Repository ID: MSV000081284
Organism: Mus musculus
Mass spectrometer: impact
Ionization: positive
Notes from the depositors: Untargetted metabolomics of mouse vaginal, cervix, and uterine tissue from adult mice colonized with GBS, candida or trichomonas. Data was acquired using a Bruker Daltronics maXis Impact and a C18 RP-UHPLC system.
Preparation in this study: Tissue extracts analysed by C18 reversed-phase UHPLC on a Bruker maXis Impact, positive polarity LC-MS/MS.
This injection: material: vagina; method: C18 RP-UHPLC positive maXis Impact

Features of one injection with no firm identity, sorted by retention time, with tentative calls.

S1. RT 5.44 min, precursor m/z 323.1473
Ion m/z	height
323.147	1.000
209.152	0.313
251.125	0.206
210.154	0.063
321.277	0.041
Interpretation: Tentative composition C15H24NaO6+.
Candidates for C15H24O6 [M+Na]+, with the chance of each: 2-[2-(2-prop-2-enoyloxypropoxy)propoxy]propyl prop-2-enoate, C=CC(=O)OCC(C)OCC(C)OCC(C)OC(=O)C=C 0.28; C=CC(=O)OC(C)COCC(C)OCC(C)OC(=O)C=C 0.10; 3-[3-(3-prop-2-enoyloxypropoxy)propoxy]propyl prop-2-enoate, C=CC(=O)OCCCOCCCOCCCOC(=O)C=C 0.04; C=CC(=O)OCC(O)CCCCCC(O)COC(=O)C=C (in silico) 0.03; none of these 0.55

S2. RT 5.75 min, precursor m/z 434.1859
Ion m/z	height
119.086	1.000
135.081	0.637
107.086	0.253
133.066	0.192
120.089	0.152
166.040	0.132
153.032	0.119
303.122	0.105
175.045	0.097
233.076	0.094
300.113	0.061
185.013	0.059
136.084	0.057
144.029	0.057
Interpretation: Low-mass fragments fit 135.081 C9H11O+, 119.086 C9H11+, 107.086 C8H11+.

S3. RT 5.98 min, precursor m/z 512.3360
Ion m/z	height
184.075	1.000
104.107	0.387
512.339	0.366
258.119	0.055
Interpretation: Tentatively the lipid LPC 16:0;O (C24H50NO8P, [M+H]+).

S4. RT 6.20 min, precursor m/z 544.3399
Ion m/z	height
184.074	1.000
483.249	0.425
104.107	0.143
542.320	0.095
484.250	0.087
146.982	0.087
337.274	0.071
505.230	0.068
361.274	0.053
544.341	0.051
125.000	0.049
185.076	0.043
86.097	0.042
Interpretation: Likely the lipid LPC 20:4 (C28H50NO7P, [M+H]+).

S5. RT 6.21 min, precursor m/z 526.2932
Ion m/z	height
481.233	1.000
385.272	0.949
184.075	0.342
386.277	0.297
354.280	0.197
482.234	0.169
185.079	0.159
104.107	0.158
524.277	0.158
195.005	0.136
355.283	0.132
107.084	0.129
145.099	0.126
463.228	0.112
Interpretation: The ion is C27H45NO7P+. This scan alone may not settle the call.

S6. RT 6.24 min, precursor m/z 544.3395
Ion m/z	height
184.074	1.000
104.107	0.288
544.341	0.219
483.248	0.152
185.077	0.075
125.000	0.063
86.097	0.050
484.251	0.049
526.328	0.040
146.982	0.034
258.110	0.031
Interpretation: Likely the lipid LPC 20:4 (C28H50NO7P, [M+H]+).

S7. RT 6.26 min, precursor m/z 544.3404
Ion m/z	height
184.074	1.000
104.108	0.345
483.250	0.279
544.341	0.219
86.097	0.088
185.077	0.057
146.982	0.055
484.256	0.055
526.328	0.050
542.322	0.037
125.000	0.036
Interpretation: Likely the lipid LPC 20:4 (C28H50NO7P, [M+H]+).

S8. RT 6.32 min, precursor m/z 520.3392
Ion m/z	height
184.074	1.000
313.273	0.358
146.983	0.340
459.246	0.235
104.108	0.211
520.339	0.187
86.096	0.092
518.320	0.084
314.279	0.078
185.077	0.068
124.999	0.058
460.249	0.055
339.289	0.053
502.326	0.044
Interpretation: Tentatively the lipid LPC 18:2 (C26H50NO7P, [M+H]+). This scan alone may not settle the call.

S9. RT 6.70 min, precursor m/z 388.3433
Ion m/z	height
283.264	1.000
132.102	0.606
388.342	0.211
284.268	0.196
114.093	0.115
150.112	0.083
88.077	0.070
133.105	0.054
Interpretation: Likely 2-[bis(2-hydroxyethyl)amino]ethyl hexadecanoate, CCCCCCCCCCCCCCCC(=O)OCCN(CCO)CCO or a close isomer (C22H45NO4, [M+H]+). Likely class: Fatty Acyls.
Candidates for C22H45NO4 [M+H]+, with the chance of each: 2-[bis(2-hydroxyethyl)amino]ethyl hexadecanoate, CCCCCCCCCCCCCCCC(=O)OCCN(CCO)CCO 0.71; none of these 0.29

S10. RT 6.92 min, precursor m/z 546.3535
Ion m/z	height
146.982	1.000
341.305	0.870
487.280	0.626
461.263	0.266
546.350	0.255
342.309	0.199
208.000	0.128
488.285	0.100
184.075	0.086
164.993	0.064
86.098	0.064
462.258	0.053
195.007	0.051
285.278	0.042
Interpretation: Precursor loses C3H9N to 487.280. Likely the lipid LPC 18:0 (C26H54NO7P, [M+Na]+).

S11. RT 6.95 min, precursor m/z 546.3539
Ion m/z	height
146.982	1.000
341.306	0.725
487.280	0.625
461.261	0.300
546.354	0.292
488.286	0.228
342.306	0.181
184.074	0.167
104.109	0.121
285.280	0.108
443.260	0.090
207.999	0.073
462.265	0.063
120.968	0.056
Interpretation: Precursor loses C3H9N to 487.280. Likely the lipid LPC 18:0 (C26H54NO7P, [M+Na]+).

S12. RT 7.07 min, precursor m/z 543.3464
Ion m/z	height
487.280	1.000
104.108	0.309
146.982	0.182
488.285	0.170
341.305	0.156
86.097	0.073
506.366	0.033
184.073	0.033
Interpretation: Low-mass fragments fit 104.108 C5H14NO+, 86.097 C5H12N+. Possible markers: 104.108 (choline).

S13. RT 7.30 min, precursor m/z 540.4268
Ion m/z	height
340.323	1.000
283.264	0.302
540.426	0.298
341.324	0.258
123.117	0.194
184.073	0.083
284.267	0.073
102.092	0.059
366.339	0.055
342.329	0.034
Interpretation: C31H58NO6+; most likely C31H57NO6 as [M+H]+. No structure assigned. Likely class: Fatty Acyls.
Candidates for C31H57NO6 [M+H]+, with the chance of each: CCCCCCCCCCCCCCCC(=O)OCCN1C(C)(C)CC(OC(=O)CCC(=O)O)CC1(C)C (in silico) 0.23; none of these 0.77

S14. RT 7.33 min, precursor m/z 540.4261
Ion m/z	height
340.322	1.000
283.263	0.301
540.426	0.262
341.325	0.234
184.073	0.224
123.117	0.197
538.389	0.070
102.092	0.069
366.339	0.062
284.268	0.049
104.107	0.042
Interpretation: C31H58NO6+; most likely C31H57NO6 as [M+H]+. No structure assigned. Likely class: Fatty Acyls. This scan alone may not settle the call.
Candidates for C31H57NO6 [M+H]+, with the chance of each: CCCCCCCCCCCCCCCC(=O)OCCN1C(C)(C)CC(OC(=O)CCC(=O)O)CC1(C)C (in silico) 0.18; none of these 0.82

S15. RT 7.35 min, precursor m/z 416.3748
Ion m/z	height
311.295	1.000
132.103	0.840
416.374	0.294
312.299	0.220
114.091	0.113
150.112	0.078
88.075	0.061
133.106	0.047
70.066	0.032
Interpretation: [M+H]+ of C24H49NO4; a weak lead is CCCCCCCCCCCCCCCCCC(=O)OCCN(CCO)CCO or something close to it. Likely class: Fatty Acyls.
Candidates for C24H49NO4 [M+H]+, with the chance of each: CCCCCCCCCCCCCCCCCC(=O)OCCN(CCO)CCO 0.63; none of these 0.37

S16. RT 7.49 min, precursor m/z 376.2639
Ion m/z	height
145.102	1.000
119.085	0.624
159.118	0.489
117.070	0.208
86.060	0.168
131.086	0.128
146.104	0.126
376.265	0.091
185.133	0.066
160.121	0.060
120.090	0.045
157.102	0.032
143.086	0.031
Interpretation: C26H34NO+; most likely C26H33NO as [M+H]+. No structure assigned.

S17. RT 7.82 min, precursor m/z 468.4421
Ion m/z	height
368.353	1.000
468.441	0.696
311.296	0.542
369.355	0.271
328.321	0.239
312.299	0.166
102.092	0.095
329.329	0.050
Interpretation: [M+H]+ of C29H57NO3; a weak lead is CCCCCCCCCCCCCCCCCC(=O)OCCN1C(C)(C)CC(O)CC1(C)C or something close to it. Likely class: Fatty Acyls.
Candidates for C29H57NO3 [M+H]+, with the chance of each: CCCCCCCCCCCCCCCCCC(=O)OCCN1C(C)(C)CC(O)CC1(C)C 0.63; none of these 0.37

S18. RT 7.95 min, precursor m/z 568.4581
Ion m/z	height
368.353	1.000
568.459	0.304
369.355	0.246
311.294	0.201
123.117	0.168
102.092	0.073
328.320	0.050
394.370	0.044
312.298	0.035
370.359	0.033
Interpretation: C33H62NO6+; most likely C33H61NO6 as [M+H]+. No structure assigned. This scan alone may not settle the call.
Candidates for C33H61NO6 [M+H]+, with the chance of each: CCCCCCCCCCCCCCCCCC(=O)OCCN1C(C)(C)CC(OC(=O)CCC(=O)O)CC1(C)C (in silico) 0.18; none of these 0.82

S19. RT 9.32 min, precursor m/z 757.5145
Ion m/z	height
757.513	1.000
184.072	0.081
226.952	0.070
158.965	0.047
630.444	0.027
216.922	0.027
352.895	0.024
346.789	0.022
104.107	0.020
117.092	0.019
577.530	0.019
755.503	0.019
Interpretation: Tentative composition C40H74N2O9P+. This scan alone may not settle the call.

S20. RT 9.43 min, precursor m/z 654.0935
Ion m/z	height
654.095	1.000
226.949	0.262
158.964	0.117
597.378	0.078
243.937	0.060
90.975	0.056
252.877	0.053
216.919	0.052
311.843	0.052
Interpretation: Reads as inorganic or metal-containing ion.

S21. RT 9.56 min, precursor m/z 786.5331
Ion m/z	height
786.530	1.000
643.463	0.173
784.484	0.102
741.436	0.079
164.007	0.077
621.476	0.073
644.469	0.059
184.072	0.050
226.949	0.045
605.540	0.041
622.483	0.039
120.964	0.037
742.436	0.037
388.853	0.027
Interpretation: Tentative composition C42H77NO10P+. This scan alone may not settle the call.

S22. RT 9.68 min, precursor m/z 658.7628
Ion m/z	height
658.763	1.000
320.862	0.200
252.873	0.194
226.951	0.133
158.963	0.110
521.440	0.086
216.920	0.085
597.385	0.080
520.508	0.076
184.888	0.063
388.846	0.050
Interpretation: Reads as inorganic or metal-containing ion.

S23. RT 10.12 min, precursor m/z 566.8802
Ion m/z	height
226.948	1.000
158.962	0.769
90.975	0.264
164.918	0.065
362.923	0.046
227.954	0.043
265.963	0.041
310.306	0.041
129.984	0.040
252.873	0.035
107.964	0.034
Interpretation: Reads as inorganic or metal-containing ion.

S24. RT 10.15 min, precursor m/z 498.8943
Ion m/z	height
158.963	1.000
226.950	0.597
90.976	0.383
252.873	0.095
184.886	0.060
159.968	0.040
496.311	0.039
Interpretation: Reads as inorganic or metal-containing ion.

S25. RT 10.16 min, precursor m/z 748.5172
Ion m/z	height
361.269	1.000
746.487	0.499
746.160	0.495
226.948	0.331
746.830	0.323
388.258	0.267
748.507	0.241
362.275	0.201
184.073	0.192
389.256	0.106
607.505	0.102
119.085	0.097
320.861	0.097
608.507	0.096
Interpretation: Not annotated.

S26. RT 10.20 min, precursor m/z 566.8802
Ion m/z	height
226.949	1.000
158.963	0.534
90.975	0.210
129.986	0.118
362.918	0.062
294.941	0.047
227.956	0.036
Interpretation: Reads as inorganic or metal-containing ion.

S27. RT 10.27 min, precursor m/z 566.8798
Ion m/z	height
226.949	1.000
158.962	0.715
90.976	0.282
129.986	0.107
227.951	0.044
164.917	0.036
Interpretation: Reads as inorganic or metal-containing ion.

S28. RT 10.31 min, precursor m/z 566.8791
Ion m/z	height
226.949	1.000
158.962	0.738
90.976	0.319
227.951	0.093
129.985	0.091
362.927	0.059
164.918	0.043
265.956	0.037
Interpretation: Reads as inorganic or metal-containing ion.

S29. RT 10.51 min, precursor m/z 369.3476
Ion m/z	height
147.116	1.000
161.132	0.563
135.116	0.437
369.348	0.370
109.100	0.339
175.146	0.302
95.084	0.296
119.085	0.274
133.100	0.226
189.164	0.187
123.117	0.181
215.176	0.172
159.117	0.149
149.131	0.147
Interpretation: Low-mass fragments fit 159.117 C12H15+, 123.117 C9H15+.
